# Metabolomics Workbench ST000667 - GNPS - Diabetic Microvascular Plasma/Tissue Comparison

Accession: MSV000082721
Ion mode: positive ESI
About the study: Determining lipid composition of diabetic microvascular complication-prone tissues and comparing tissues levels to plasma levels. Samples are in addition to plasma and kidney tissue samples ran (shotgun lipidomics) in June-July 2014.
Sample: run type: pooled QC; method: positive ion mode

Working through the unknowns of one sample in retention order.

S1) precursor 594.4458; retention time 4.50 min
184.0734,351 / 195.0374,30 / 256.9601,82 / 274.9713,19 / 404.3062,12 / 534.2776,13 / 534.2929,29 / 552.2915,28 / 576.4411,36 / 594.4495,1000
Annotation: Candidate ion formulas, none certain: C31H65NO7P+ (46% of fragment height).

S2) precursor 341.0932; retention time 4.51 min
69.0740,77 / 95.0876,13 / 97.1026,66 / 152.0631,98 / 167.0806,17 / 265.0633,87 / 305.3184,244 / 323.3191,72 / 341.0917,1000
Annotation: Best ion formula, uncertain: C19H18O4P+. This scan alone may not settle the call.

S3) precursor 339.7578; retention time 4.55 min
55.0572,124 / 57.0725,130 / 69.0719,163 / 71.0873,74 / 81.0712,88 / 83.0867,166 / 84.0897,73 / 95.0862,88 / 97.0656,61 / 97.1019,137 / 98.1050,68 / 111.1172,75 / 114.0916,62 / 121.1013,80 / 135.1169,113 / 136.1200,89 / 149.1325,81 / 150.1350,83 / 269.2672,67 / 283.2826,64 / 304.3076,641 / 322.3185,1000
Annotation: Low-mass fragments fit 135.1169 C10H15+, 121.1013 C9H13+, 111.1172 C8H15+, 97.1019 C7H13+, 97.0656 C6H9O+, 95.0862 C7H11+.

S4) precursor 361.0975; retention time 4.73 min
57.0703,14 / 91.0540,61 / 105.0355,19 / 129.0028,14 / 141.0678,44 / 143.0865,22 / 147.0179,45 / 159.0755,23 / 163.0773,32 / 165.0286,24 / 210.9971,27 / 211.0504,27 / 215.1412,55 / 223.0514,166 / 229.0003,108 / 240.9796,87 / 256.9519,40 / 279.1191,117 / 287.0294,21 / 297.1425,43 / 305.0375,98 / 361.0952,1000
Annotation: Losses from the precursor: C4H8 to 305.0375. Low-mass fragments fit 143.0865 C11H11+, 91.0540 C7H7+, 57.0703 C4H9+. Often a marker: 91.0540 (benzyl or tropylium); isomers are possible.

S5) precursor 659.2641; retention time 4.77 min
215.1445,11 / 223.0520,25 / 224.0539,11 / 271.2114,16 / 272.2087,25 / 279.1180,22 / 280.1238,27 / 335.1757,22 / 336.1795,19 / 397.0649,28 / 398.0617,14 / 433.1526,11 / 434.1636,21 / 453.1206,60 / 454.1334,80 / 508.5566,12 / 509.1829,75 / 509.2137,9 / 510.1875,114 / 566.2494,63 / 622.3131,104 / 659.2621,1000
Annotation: Best ion formula, uncertain: C33H50KO7P2+.
Peak formulas, by exact mass: 659.2621 precursor; 566.2494 C31H45KO3P2+•; 510.1875 C27H37KO3P2+•; 398.0617 C19H21KO3P2+•; 279.1180 C22H15+

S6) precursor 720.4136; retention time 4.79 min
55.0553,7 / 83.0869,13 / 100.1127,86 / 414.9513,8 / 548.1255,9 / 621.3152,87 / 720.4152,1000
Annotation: Low-mass fragments fit 100.1127 C6H14N+, 55.0553 C4H7+.

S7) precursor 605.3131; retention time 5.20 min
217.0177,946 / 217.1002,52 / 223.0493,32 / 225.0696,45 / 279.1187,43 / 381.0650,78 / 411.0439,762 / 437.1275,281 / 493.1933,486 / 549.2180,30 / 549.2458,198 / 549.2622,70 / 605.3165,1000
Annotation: [M+H]+ of C33H50O6P2; best candidate, uncertain: Bis (2,4-di-tert-butylphenyl) pentaerythritol diphosphite, CC(C)(C)c1ccc(OP2OCC3(CO2)COP(Oc2ccc(C(C)(C)C)cc2C(C)(C)C)OC3)c(C(C)(C)C)c1. Class: Benzene and substituted derivatives.
Peak formulas, by exact mass: 605.3165 precursor; 493.1933 C25H35O6P2+; 437.1275 C21H27O6P2+; 381.0650 C17H19O6P2+; 217.0177 C8H11O3P2+
Candidates for C33H50O6P2 [M+H]+, with the chance of each: 0.70 Bis (2,4-di-tert-butylphenyl) pentaerythritol diphosphite, CC(C)(C)c1ccc(OP2OCC3(CO2)COP(Oc2ccc(C(C)(C)C)cc2C(C)(C)C)OC3)c(C(C)(C)C)c1; 0.05 CC(C)(C)c1cccc(C(C)(C)C)c1OP1OCC2(CO1)COP(Oc1c(C(C)(C)C)cccc1C(C)(C)C)OC2; 0.25 something else

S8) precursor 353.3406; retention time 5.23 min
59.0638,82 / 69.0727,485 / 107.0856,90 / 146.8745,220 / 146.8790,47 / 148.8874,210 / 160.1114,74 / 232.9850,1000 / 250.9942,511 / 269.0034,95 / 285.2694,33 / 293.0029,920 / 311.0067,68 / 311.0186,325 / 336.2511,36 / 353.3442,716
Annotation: Low-mass fragments fit 107.0856 C8H11+.

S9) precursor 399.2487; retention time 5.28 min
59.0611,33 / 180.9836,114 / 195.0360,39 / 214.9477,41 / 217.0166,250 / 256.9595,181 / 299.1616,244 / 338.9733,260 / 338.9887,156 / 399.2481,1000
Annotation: Ion formula C18H40O7P+; adduct and structure open. This scan alone may not settle the call.

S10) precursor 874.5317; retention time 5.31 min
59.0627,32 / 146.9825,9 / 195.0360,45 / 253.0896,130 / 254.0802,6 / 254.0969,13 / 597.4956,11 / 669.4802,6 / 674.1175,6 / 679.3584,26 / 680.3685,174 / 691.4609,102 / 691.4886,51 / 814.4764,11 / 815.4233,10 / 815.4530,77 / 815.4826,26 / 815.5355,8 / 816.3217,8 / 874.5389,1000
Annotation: Best ion formula, uncertain: C43H82NNaO13P+. Another ion of the same compound would help confirm this.

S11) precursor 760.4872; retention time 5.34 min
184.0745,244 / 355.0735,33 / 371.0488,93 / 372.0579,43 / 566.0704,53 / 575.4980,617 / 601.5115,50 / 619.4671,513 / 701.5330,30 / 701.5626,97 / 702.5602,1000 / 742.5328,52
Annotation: Best ion formula, uncertain: C43H71NO8P+.

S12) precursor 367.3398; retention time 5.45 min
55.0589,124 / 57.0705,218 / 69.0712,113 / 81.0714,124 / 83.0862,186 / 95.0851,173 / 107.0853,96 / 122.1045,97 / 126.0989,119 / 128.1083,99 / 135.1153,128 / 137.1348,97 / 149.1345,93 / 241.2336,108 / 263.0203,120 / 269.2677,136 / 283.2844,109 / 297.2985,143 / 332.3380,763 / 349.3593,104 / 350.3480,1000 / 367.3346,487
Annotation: Low-mass fragments fit 107.0853 C8H11+, 95.0851 C7H11+, 83.0862 C6H11+, 57.0705 C4H9+.

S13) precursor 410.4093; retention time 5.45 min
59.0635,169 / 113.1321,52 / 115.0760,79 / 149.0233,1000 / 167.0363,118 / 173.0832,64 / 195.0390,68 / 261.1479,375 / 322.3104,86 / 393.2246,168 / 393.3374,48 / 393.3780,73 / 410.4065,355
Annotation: Likely formula C25H51N3O ([M+H]+, ion C25H52N3O+). Much of the strong signal is not assigned to this ion.

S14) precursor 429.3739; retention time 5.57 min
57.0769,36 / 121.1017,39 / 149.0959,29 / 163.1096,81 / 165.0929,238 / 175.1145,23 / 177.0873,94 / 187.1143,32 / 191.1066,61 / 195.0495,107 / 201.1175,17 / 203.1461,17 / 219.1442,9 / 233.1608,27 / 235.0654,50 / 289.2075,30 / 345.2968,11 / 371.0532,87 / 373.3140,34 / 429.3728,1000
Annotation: Ion formula C29H49O2+; adduct and structure open. This scan alone may not settle the call.

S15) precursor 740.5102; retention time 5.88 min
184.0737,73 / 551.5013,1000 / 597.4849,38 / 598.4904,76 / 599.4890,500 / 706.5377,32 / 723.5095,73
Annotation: Best ion formula, uncertain: C41H73NO8P+. The selected precursor is its M+2 isotope peak.
